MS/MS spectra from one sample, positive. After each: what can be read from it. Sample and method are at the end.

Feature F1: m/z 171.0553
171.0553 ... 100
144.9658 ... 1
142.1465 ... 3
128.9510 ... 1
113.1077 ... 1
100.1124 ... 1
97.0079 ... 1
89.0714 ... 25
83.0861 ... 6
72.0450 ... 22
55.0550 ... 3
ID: Tentative composition C10H7N2O+. May be an in-source fragment. RT 5.8 min.

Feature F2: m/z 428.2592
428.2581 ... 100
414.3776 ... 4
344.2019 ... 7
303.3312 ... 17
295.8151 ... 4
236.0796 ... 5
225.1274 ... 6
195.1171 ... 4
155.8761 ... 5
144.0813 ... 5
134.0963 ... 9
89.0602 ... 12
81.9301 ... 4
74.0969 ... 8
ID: Tentative composition C29H34NO2+. The call may need more than this one scan. RT 5.0 min.
Peaks: m/z 74.0969 C4H12N+; m/z 134.0963 C9H12N+; m/z 144.0813 C10H10N+; m/z 195.1171 C15H15+; m/z 225.1274 C16H17O+; m/z 344.2019 C24H26NO+; m/z 428.2581 precursor

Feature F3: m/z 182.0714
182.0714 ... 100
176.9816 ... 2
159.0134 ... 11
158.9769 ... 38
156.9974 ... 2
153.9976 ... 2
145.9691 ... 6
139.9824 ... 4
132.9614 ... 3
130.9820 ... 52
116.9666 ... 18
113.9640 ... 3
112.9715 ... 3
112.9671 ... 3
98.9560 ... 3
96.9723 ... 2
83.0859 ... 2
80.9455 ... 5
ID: Reads as inorganic or metal-containing ion. RT 6.0 min.

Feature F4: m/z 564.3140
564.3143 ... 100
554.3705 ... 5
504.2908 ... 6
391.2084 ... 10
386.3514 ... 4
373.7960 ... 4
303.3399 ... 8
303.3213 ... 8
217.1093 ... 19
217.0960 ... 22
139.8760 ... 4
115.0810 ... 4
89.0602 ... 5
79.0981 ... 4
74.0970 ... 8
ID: Tentative composition C28H47NNaO9+. This scan alone may not settle the call. RT 5.1 min.

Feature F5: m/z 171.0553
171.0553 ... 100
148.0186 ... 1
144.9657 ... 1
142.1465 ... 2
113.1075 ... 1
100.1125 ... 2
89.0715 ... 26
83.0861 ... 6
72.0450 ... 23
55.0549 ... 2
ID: Tentative composition C10H7N2O+. May be an in-source fragment. RT 5.1 min.

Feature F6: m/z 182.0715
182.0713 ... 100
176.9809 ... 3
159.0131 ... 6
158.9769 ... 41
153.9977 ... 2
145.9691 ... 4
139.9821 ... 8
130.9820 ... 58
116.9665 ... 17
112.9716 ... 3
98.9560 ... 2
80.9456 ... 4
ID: Reads as inorganic or metal-containing ion. RT 4.8 min.

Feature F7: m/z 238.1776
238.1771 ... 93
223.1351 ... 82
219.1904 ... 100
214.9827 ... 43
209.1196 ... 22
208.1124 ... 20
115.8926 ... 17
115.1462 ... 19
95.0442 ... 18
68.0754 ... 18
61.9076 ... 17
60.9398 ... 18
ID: The ion is C12H25NNaO2+. Another ion of the same compound would help confirm this. RT 6.1 min.

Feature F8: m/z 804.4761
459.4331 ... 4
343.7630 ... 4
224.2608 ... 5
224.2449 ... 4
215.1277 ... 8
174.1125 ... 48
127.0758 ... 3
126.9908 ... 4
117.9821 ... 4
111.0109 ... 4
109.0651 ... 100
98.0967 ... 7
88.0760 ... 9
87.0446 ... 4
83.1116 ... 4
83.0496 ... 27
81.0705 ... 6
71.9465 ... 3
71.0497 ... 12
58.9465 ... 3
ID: Ion C40H70NO15+, likely [M+H]+ of C40H69NO15; structure open. RT 5.9 min.
Peaks: m/z 71.0497 C4H7O+; m/z 81.0705 C6H9+; m/z 83.0496 C5H7O+; m/z 88.0760 C4H10NO+; m/z 98.0967 C6H12N+; m/z 109.0651 C7H9O+; m/z 174.1125 C8H16NO3+; m/z 215.1277 C11H19O4+

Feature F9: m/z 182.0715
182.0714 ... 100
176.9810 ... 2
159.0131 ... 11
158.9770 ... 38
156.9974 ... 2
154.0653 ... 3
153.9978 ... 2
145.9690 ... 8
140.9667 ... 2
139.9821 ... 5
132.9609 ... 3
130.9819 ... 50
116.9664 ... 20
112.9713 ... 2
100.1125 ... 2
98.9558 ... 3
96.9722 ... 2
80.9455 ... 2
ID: Reads as inorganic or metal-containing ion. RT 5.6 min.

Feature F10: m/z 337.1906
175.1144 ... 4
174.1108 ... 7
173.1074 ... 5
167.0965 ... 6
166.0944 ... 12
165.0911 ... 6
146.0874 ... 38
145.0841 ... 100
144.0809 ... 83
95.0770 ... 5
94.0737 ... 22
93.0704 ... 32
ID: The ion is C21H25N2O2+. Some main peaks are unassigned, so the spectrum may be mixed. RT 4.6 min.

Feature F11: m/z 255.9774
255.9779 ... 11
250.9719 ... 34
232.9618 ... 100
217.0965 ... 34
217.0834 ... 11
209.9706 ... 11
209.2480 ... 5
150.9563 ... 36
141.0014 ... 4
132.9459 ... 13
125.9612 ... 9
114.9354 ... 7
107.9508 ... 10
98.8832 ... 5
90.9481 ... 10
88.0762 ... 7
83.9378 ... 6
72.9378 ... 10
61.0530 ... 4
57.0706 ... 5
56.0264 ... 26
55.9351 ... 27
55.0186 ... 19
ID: Reads as inorganic or metal-containing ion. RT 5.2 min.

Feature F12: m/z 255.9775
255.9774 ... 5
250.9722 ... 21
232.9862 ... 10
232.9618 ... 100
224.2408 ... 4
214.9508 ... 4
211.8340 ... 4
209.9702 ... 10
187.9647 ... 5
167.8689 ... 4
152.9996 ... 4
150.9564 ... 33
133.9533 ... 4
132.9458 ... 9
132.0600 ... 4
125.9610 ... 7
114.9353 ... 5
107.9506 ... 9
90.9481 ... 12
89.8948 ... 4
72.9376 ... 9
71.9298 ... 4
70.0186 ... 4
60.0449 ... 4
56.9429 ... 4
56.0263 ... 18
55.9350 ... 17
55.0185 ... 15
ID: Reads as inorganic or metal-containing ion. RT 6.2 min.

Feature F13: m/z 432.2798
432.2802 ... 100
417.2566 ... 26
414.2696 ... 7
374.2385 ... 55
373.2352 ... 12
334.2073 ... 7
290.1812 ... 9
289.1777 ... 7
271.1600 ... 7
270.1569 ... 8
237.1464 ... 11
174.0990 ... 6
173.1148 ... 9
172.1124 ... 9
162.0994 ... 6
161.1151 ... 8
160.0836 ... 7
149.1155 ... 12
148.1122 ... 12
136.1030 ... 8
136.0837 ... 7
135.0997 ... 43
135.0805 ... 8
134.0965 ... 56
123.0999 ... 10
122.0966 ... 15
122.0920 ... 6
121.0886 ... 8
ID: Precursor loses H2O to 414.2696. Fragments with one fitting formula: 172.1124 C12H14N+, 148.1122 C10H14N+, 135.0805 C9H11O+, 134.0965 C9H12N+, 122.0966 C8H12N+. RT 6.1 min.

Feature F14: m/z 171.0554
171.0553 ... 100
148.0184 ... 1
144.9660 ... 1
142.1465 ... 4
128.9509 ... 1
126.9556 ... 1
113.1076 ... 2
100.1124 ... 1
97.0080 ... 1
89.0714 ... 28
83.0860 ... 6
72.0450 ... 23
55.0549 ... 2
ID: The ion is C10H7N2O+. May be an in-source fragment. RT 6.7 min.

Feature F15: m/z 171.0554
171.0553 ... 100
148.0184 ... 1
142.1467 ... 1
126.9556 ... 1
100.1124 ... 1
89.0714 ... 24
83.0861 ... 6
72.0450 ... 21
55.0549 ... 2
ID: Fragments with one fitting formula: 89.0714 C3H9N2O+. RT 4.4 min.

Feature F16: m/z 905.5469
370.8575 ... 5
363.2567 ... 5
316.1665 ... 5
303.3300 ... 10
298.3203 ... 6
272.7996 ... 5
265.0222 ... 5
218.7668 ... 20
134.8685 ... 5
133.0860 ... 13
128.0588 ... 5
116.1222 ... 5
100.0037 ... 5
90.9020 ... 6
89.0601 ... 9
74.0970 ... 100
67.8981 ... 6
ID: Fragments with one fitting formula: 133.0860 C6H13O3+, 89.0601 C4H9O2+, 74.0970 C4H12N+. RT 4.5 min.

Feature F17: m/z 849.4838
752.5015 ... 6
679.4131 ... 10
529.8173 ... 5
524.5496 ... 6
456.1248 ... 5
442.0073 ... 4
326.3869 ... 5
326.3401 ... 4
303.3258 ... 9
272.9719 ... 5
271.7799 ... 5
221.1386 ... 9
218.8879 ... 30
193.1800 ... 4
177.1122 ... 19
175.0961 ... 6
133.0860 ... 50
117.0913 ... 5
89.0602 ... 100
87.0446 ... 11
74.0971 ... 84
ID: Fragments with one fitting formula: 133.0860 C6H13O3+, 89.0602 C4H9O2+, 87.0446 C4H7O2+, 74.0971 C4H12N+. Possible markers: 133.0860 (polyethylene glycol unit), 89.0602 (polyethylene glycol unit). RT 4.5 min.

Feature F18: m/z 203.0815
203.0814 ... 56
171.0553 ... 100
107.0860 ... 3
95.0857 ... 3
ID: Ion C11H11N2O2+, likely [M+H]+ of C11H10N2O2; structure open. This scan alone may not settle the call. RT 6.7 min.
Peaks: m/z 171.0553 C10H7N2O+; m/z 203.0814 precursor

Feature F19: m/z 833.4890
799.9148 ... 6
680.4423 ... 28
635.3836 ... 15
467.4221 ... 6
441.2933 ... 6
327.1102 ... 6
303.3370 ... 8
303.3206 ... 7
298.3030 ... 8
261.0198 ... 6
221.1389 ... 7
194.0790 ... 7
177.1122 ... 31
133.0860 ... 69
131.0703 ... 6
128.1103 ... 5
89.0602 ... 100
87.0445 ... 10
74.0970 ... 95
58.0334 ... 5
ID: Fragments with one fitting formula: 133.0860 C6H13O3+, 131.0703 C6H11O3+, 89.0602 C4H9O2+, 87.0445 C4H7O2+, 74.0970 C4H12N+. Possible markers: 133.0860 (polyethylene glycol unit), 89.0602 (polyethylene glycol unit). RT 4.4 min.

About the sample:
Instrument: Q Exactive HF
Preparation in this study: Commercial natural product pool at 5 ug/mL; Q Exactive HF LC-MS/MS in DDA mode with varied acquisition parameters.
Run details: material: commercial natural products pool; method: DDA, MS2 resolution 30K; dose: 5 ug/mL
Dataset: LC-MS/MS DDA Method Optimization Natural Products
Keywords: Natural compounds, Parameters, DDA
